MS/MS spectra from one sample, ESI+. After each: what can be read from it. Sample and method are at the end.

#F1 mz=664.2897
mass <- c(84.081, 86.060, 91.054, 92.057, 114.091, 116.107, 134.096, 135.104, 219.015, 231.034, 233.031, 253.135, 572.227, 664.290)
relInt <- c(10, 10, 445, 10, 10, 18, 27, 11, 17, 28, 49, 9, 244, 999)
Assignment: Fragments with one fitting formula: 134.096 C9H12N+, 91.054 C7H7+. It comes off at 6.3 min.

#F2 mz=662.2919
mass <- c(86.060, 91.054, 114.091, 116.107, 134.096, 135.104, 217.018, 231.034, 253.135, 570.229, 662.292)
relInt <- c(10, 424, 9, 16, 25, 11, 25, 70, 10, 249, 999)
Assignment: Fragments with one fitting formula: 134.096 C9H12N+, 91.054 C7H7+. Ranked ion formulas (unconfirmed): C30H49NO13P+, score 0.35; C35H45NNaO10+, score 0.14. It comes off at 6.3 min.

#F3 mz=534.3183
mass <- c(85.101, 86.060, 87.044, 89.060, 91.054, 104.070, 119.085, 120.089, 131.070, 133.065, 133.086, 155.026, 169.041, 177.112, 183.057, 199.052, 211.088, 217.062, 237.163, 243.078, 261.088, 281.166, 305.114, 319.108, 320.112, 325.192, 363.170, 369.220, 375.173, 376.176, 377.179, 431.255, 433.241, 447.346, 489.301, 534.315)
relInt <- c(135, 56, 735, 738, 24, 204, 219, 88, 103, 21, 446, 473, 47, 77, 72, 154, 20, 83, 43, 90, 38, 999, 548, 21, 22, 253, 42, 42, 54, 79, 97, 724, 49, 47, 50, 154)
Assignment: Ranked ion formulas (unconfirmed): C26H49NO8P+, score 0.63. The first would be C26H48NO8P as [M+H]+. If C26H49NO8P+: assigned ions: 431.255 C22H40O6P+, 325.192 C18H30O3P+, 305.114 C13H22O6P+, 243.078 C11H16O4P+, 237.163 C18H21+, 217.062 C9H14O4P+, 199.052 C9H12O3P+, 177.112 C8H17O4+, 133.086 C6H13O3+, 131.070 C6H11O3+, 119.085 C9H11+, 104.070 C4H10NO2+, 89.060 C4H9O2+, 87.044 C4H7O2+, 86.060 C4H8NO+, 85.101 C6H13+. It comes off at 6.3 min.

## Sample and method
Source: Homo sapiens
Mass spectrometer: Q Exactive
Study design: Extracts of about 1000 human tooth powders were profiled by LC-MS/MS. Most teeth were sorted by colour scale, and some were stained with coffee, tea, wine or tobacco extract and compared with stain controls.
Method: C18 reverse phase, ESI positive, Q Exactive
Extract: methanol-water (1:1)
Clinical group: no disease reported
Material: tooth powder
Project: phase2 1000 teeth
